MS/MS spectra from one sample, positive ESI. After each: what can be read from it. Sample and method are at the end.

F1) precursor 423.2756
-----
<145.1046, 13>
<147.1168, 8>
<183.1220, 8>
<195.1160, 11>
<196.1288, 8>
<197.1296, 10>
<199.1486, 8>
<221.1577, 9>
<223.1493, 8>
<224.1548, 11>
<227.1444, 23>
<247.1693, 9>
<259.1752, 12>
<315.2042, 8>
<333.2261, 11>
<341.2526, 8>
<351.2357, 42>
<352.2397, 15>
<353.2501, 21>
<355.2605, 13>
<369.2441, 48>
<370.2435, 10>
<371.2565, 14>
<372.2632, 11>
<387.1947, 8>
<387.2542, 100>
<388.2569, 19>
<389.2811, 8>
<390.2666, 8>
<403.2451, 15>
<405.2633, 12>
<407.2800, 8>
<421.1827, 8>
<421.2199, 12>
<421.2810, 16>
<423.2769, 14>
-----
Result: Ion C24H39O6+, likely [M+H]+ of C24H38O6; structure open. Likely class: Steroids and steroid derivatives. Estimated probability 0.82. It comes off at 301 s.
Structure candidates for C24H38O6 [M+H]+, most likely first: CC(CCC(=O)O)C1CCC2C3C(=O)C(O)C4CC(O)CCC4(C)C3CC(O)C12C, p=0.07 | CC(CCC(=O)O)C1CCC2C3C(O)CC4CC(O)CCC4(C)C3C(=O)C(O)C12C, p=0.05 | CC(CCC(=O)O)C1CCC2C3C(O)CC4CC(=O)C(O)CC4(C)C3CC(O)C12C, p=0.03 | other, p=0.85
Peak assignments: 147.1168: C11H15+ | 195.1160: C15H15+ | 199.1486: C15H19+ | 223.1493: C17H19+ | 227.1444: C16H19O+ | 247.1693: C16H23O2+ | 341.2526: C23H33O2+ | 351.2357: C24H31O2+ | 369.2441: C24H33O3+ | 387.2542: C24H35O4+ | 405.2633: C24H37O5+ | 423.2769: C24H39O6+ precursor

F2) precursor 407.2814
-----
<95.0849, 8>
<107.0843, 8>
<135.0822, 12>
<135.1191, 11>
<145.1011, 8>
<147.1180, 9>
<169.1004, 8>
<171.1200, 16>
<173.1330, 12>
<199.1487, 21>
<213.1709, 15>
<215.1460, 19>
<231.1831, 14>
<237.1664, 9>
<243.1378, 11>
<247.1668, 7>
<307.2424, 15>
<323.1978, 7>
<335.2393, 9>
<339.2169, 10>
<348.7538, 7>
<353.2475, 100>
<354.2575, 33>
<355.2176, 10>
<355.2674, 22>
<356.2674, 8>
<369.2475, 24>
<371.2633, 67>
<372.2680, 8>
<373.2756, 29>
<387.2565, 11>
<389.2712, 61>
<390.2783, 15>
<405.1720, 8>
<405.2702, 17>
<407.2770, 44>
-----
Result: Ion formula probably C24H39O5+. Estimated probability 0.84. It comes off at 314 s.
Peak assignments: 95.0849: C7H11+ | 107.0843: C8H11+ | 135.0822: C9H11O+ | 135.1191: C10H15+ | 145.1011: C11H13+ | 147.1180: C11H15+ | 169.1004: C13H13+ | 173.1330: C13H17+ | 199.1487: C15H19+ | 215.1460: C15H19O+ | 307.2424: C23H31+ | 335.2393: C24H31O+ | 339.2169: C19H31O5+ | 353.2475: C24H33O2+ | 371.2633: C24H35O3+ | 389.2712: C24H37O4+

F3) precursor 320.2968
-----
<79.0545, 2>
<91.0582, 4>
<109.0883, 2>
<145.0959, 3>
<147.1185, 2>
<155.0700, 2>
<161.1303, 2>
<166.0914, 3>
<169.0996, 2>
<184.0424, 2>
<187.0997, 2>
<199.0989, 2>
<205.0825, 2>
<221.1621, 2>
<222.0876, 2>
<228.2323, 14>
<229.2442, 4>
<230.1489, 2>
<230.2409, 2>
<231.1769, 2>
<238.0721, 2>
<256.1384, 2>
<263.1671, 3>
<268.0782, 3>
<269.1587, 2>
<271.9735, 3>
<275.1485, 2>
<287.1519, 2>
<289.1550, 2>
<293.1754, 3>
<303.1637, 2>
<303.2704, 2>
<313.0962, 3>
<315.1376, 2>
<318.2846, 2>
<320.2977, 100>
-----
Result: Ion formula probably C21H38NO+. A better scan would help confirm this. It comes off at 297 s.

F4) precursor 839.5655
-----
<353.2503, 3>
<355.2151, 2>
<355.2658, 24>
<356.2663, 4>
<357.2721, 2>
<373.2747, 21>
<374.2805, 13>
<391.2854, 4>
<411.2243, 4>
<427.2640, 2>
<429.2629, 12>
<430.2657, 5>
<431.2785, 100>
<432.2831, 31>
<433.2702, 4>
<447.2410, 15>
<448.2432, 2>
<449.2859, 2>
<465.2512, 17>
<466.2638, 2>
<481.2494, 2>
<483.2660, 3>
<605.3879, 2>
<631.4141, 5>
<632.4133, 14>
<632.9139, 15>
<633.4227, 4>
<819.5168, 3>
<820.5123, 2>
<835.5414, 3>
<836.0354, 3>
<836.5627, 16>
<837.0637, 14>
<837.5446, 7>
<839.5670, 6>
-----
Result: Ion formula probably C48H80NaO10+. Estimated probability 0.80. It comes off at 314 s.
Peak assignments: 631.4141: C35H60NaO8+ | 633.4227: C38H58NaO6+ | 839.5670: C48H80NaO10+ precursor

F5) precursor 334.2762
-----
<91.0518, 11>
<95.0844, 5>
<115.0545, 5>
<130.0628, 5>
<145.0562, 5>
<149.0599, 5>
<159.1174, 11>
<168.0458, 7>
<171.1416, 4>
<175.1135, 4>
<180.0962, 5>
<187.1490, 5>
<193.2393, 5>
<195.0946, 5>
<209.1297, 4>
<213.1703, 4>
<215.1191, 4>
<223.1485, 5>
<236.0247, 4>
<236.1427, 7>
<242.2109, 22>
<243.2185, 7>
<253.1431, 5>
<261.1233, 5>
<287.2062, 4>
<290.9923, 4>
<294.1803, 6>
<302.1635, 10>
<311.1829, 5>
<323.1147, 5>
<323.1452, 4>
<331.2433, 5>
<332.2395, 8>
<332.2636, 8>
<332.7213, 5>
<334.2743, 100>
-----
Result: The ion is C21H36NO2+. A better scan would help confirm this. It comes off at 297 s.

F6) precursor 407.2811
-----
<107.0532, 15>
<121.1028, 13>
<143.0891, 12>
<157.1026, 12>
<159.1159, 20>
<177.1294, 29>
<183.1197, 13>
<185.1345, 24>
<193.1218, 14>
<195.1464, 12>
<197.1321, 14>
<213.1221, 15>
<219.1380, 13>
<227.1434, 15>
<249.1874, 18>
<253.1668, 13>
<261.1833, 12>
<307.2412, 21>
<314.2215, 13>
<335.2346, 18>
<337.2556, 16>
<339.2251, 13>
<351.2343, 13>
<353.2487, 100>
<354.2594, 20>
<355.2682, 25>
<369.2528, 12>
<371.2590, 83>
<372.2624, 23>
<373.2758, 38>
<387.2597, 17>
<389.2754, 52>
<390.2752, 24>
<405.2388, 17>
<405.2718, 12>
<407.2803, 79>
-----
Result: Ion formula probably C24H39O5+. Estimated probability 0.79. It comes off at 320 s.
Peak assignments: 121.1028: C9H13+ | 157.1026: C12H13+ | 159.1159: C12H15+ | 177.1294: C12H17O+ | 183.1197: C14H15+ | 185.1345: C14H17+ | 193.1218: C12H17O2+ | 197.1321: C15H17+ | 219.1380: C14H19O2+ | 249.1874: C16H25O2+ | 261.1833: C17H25O2+ | 307.2412: C23H31+ | 353.2487: C24H33O2+ | 371.2590: C24H35O3+ | 407.2803: C24H39O5+ precursor

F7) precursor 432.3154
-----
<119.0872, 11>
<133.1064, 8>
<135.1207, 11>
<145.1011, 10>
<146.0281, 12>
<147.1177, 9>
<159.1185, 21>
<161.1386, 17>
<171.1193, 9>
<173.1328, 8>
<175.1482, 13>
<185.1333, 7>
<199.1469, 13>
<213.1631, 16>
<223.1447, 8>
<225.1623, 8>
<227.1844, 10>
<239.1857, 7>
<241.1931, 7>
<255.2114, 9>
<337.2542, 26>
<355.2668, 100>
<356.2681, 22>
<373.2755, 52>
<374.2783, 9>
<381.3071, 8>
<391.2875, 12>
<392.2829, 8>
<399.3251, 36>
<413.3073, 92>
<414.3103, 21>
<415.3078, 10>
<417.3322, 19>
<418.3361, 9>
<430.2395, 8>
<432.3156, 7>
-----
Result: Ion formula probably C26H42NO4+. A better scan would help confirm this. Estimated probability 0.76. It comes off at 299 s.
Peak assignments: 119.0872: C9H11+ | 145.1011: C11H13+ | 147.1177: C11H15+ | 159.1185: C12H15+ | 171.1193: C13H15+ | 173.1328: C13H17+ | 175.1482: C13H19+ | 185.1333: C14H17+ | 199.1469: C15H19+ | 213.1631: C16H21+ | 225.1623: C17H21+ | 255.2114: C19H27+ | 337.2542: C24H33O+ | 355.2668: C24H35O2+ | 373.2755: C24H37O3+ | 391.2875: C24H39O4+ | 392.2829: C23H38NO4+ | 432.3156: C26H42NO4+ precursor

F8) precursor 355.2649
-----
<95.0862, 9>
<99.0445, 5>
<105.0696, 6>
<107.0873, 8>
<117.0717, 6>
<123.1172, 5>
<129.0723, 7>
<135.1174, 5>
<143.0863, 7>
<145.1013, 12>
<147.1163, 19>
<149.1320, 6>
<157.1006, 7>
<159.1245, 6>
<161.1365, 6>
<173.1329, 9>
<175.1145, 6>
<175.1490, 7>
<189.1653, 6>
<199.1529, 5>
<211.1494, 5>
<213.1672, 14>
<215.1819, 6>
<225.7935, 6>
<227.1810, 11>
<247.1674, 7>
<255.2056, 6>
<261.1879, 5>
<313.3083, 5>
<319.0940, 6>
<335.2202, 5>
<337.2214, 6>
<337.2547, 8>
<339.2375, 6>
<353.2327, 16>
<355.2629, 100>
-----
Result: Ion formula probably C24H35O2+. Likely class: Steroids and steroid derivatives. Estimated probability 0.79. It comes off at 298 s.
Peak assignments: 95.0862: C7H11+ | 99.0445: C5H7O2+ | 105.0696: C8H9+ | 107.0873: C8H11+ | 117.0717: C9H9+ | 123.1172: C9H15+ | 129.0723: C10H9+ | 135.1174: C10H15+ | 143.0863: C11H11+ | 145.1013: C11H13+ | 147.1163: C11H15+ | 149.1320: C11H17+ | 157.1006: C12H13+ | 173.1329: C13H17+ | 175.1145: C12H15O+ | 175.1490: C13H19+ | 189.1653: C14H21+ | 211.1494: C16H19+ | 213.1672: C16H21+ | 215.1819: C16H23+ | 227.1810: C17H23+ | 261.1879: C17H25O2+ | 337.2547: C24H33O+ | 339.2375: C23H31O2+ | 355.2629: C24H35O2+ precursor

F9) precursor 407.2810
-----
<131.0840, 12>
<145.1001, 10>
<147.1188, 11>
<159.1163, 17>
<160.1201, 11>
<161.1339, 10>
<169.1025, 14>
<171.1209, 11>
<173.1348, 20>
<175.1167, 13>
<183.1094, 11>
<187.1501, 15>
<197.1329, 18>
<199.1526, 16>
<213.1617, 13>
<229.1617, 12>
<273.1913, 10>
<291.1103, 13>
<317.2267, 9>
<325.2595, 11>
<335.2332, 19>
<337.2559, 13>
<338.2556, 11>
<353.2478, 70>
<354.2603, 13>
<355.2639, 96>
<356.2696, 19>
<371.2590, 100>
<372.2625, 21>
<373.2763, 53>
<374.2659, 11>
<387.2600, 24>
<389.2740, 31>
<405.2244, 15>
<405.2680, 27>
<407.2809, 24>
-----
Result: The ion is C24H39O5+. A better scan would help confirm this. It comes off at 308 s.

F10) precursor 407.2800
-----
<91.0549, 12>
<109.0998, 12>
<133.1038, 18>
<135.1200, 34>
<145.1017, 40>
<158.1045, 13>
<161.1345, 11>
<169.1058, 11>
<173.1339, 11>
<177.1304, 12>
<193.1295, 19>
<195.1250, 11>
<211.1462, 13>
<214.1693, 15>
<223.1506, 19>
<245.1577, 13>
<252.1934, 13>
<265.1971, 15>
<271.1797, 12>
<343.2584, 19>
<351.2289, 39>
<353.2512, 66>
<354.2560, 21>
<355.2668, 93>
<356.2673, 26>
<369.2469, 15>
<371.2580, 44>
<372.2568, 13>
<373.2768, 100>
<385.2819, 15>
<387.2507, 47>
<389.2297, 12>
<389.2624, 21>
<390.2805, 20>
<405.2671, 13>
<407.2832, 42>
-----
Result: Ion formula probably C24H39O5+. It comes off at 304 s.

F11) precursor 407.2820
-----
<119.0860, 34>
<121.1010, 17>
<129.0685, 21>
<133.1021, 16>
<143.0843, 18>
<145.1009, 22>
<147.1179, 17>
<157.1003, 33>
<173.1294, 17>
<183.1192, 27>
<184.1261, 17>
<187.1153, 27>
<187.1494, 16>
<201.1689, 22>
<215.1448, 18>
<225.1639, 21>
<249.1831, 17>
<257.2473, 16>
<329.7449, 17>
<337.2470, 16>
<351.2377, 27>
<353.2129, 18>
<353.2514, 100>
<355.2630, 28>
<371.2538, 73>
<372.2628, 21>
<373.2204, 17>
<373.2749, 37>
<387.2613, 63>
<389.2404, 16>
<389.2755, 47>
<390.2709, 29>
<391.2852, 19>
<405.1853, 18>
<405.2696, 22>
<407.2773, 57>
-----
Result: Ion formula probably C24H39O5+. It comes off at 319 s.

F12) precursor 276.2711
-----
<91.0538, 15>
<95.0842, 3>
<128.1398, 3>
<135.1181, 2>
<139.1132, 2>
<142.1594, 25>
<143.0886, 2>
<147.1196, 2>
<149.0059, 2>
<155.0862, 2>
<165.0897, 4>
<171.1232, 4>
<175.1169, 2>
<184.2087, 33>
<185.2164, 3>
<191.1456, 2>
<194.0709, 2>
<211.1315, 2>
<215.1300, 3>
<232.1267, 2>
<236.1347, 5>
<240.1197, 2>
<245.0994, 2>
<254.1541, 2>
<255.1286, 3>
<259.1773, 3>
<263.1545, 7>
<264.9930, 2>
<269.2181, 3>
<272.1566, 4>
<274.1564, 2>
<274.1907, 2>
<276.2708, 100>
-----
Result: Ion formula probably C19H34N+. Estimated probability 0.80. It comes off at 316 s.
Peak assignments: 91.0538: C7H7+ | 95.0842: C7H11+ | 135.1181: C10H15+ | 142.1594: C9H20N+ | 184.2087: C12H26N+ | 276.2708: C19H34N+ precursor

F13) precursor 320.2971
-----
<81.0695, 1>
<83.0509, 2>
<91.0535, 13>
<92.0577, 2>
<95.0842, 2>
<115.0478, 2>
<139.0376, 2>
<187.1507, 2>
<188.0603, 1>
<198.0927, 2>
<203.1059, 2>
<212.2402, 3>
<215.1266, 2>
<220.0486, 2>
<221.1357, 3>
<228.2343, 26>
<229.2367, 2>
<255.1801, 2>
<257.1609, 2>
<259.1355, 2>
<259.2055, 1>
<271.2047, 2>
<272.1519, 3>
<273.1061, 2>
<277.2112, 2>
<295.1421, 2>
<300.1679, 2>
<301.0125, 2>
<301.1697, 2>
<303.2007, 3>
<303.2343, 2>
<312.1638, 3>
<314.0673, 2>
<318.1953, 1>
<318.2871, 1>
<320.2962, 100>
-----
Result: Ion formula probably C21H38NO+. Estimated probability 0.69. It comes off at 295 s.
Structure candidates for C21H38NO [M]+, most likely first: benzyl-(2-hydroxydodecyl)-dimethylazanium, CCCCCCCCCCC(O)C[N+](C)(C)Cc1ccccc1, p=0.43 | other, p=0.57
Peak assignments: 81.0695: C6H9+ | 83.0509: C5H7O+ | 91.0535: C7H7+ | 95.0842: C7H11+ | 212.2402: C14H30N+ | 228.2343: C14H30NO+ | 320.2962: C21H38NO+ precursor

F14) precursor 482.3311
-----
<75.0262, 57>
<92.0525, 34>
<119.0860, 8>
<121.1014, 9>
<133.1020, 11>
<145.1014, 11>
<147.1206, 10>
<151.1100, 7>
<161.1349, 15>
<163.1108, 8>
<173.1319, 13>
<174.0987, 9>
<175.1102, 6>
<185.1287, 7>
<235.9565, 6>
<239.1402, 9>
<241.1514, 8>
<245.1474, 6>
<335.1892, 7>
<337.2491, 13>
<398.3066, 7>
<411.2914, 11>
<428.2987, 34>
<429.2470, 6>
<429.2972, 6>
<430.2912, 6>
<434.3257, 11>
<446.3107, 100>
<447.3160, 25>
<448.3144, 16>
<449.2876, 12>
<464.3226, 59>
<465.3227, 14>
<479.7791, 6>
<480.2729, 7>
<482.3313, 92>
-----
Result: Tentatively CSCCNC(=O)CCC(C)C1CCC2C3C(O)CC4CC(O)CCC4(C)C3CC(O)C12C or a related isomer (C27H47NO4S, [M+H]+). Likely class: Steroids and steroid derivatives. A better scan would help confirm this. Estimated probability 0.52. It comes off at 320 s.
Structure candidates for C27H47NO4S [M+H]+, most likely first: CSCCNC(=O)CCC(C)C1CCC2C3C(O)CC4CC(O)CCC4(C)C3CC(O)C12C, p=0.33 | CSCCNC(=O)CCC(C)C1CCC2C3C(O)C(O)C4CC(O)CCC4(C)C3CCC12C, p=0.10 | other, p=0.57
Peak assignments: 75.0262: C3H7S+ | 92.0525: C3H10NS+ | 119.0860: C9H11+ | 121.1014: C9H13+ | 133.1020: C10H13+ | 145.1014: C11H13+ | 147.1206: C8H19S+ | 163.1108: C11H15O+ | 173.1319: C13H17+ | 411.2914: C24H43O3S+ | 428.2987: C27H42NOS+ | 434.3257: C26H44NO4+ | 446.3107: C27H44NO2S+ | 464.3226: C27H46NO3S+ | 482.3313: C27H48NO4S+ precursor

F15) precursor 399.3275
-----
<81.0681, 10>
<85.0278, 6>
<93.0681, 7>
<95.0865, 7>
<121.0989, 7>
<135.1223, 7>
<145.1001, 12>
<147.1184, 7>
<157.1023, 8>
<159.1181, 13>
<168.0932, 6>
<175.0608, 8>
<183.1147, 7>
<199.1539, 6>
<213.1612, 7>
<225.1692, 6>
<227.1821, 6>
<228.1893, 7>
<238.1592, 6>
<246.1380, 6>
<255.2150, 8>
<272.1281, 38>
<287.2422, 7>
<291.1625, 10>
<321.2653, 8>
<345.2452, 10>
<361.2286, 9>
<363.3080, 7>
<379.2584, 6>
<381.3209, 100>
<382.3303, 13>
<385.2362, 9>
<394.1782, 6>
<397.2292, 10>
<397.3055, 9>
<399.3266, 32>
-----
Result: Ion formula probably C27H43O2+. Estimated probability 0.66. It comes off at 301 s.
Structure candidates for C27H44O3 [M+H-H2O]+, most likely first: Calcitriol, C=C1C(=CC=C2CCCC3(C)C2CCC3C(C)CCCC(C)(C)O)CC(O)CC1O, p=0.25 | epoxy-7alpha-hydroxycholesterol, CC(CCC1OC1(C)C)C1CCC2C3C(O)C=C4CC(O)CCC4(C)C3CCC12C, p=0.09 | Secalciferol, C=C1CCC(O)CC1=CC=C1CCCC2(C)C1CCC2C(C)CCC(O)C(C)(C)O, p=0.06 | Tacalcitol, C=C1C(=CC=C2CCCC3(C)C2CCC3C(C)CCC(O)C(C)C)CC(O)CC1O, p=0.03 | other, p=0.57
Peak assignments: 85.0278: C4H5O2+ | 95.0865: C7H11+ | 145.1001: C11H13+ | 147.1184: C11H15+ | 157.1023: C12H13+ | 159.1181: C12H15+ | 227.1821: C17H23+ | 255.2150: C19H27+ | 363.3080: C27H39+ | 381.3209: C27H41O+ | 399.3266: C27H43O2+ precursor

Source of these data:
Source: Mus musculus
Instrument: maXis
Study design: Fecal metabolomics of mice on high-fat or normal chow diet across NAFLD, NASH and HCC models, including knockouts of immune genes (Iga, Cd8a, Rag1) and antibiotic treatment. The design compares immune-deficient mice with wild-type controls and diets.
Health: obese, CD8KO
Antibiotics: none
Genotype: Cd8a knockout
Extract: ethanol-water (9:1)
Material: feces
Treatment: high-fat diet
Time: 11 months
Method: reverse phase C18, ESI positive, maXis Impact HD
Strain: C57Bl/6
Project: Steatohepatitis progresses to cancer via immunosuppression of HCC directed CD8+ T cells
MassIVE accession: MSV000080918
